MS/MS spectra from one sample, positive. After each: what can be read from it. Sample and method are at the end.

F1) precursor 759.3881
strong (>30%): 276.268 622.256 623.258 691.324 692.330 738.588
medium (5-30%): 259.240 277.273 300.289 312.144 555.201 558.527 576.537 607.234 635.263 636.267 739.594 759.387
The ion is C48H55O8+. This scan alone may not settle the call. Some main peaks are unassigned, so the spectrum may be mixed. Elutes at 12.8 min.

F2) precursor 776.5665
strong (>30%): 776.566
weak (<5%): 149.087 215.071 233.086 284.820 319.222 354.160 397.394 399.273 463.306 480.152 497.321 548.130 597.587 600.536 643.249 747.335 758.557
Ion formula probably C43H79NNaO9+. This ion alone may not settle the call. Elutes at 12.5 min.

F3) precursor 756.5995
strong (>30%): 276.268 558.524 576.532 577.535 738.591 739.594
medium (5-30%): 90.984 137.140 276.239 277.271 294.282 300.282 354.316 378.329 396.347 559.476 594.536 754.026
Ion C43H82NO9+, likely [M+H]+ of C43H81NO9; structure open. Class: Sphingolipids. (p = 0.98). Elutes at 12.8 min.
Peak formulas, by exact mass: m/z 276.268 C19H34N+ | m/z 354.316 C25H40N+ | m/z 396.347 C24H46NO3+ | m/z 558.524 C37H68NO2+ | m/z 576.532 C37H70NO3+ | m/z 738.591 C43H80NO8+

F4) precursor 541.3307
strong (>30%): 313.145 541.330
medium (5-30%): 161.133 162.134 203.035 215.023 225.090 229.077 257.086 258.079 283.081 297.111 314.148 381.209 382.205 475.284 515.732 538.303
Small ions: 161.133 C12H17+. Formula candidates: C28H49N2O6S+, score 0.21. Elutes at 12.1 min.

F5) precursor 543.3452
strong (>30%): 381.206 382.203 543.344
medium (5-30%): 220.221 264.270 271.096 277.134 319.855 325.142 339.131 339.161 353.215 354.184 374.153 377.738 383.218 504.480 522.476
Formula candidates: C28H51N2O6S+, score 0.20. Elutes at 12.7 min.

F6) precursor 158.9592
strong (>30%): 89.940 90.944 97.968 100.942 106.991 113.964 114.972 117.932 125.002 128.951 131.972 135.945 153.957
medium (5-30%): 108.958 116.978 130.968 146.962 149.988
Likely inorganic or metal-containing ion. (p = 0.80). Elutes at 15.0 min.

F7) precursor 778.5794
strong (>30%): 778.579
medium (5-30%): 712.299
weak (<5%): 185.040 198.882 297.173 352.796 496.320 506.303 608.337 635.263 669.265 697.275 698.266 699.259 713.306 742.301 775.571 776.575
Ion formula probably C43H81NNaO9+. This ion alone may not settle the call. Elutes at 12.8 min.

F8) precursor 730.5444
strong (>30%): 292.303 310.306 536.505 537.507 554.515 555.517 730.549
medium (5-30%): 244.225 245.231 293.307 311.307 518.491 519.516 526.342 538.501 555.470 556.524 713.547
Tentatively CCCCCCC=CCCCCCCCCCC(O)C(COC1OC(C(=O)O)C(O)C(O)C1O)NC(=O)C(O)CCCCCCCCCCCC or a related isomer (C40H75NO10, [M+H]+). Class: Sphingolipids. (p = 0.64). Elutes at 11.4 min.
Peak formulas, by exact mass: m/z 244.225 C14H30NO2+ | m/z 518.491 C34H64NO2+ | m/z 519.516 C35H67O2+ | m/z 536.505 C34H66NO3+ | m/z 538.501 C37H64NO+ | m/z 554.515 C34H68NO4+ | m/z 730.549 C40H76NO10+ precursor
Candidates for C40H75NO10 [M+H]+, with the chance of each: CCCCCCC=CCCCCCCCCCC(O)C(COC1OC(C(=O)O)C(O)C(O)C1O)NC(=O)C(O)CCCCCCCCCCCC (64%) | other (36%)

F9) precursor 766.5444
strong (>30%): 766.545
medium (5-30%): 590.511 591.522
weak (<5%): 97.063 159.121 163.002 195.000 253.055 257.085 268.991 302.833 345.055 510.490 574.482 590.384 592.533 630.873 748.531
Tentatively CCCCCC=CCCCCCCCCCC(O)C(COC1OC(C(=O)O)C(O)C(O)C1O)NC(=O)C(O)CCCCCCCCCCCCCC or a related isomer (C41H77NO10, [M+Na]+). This ion alone may not settle the call. (p = 0.51). Elutes at 11.8 min.
Peak formulas, by exact mass: m/z 97.063 C4H10NaO+ | m/z 253.055 C8H13O9+ | m/z 257.085 C8H17O9+ | m/z 510.490 C32H64NO3+ | m/z 590.511 C35H69NNaO4+ | m/z 591.522 C34H71O7+ | m/z 592.533 C37H70NO4+ | m/z 748.531 C41H75NNaO9+ | m/z 766.545 C41H77NNaO10+ precursor

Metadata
Organism or sample type: Citrus sinensis
Mass spectrometer: maXis 4G
Preparation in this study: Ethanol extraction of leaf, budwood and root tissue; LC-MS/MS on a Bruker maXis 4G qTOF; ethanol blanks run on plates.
Extract: ethanol
Strain: Hamlin scion
Material: Roots
Title: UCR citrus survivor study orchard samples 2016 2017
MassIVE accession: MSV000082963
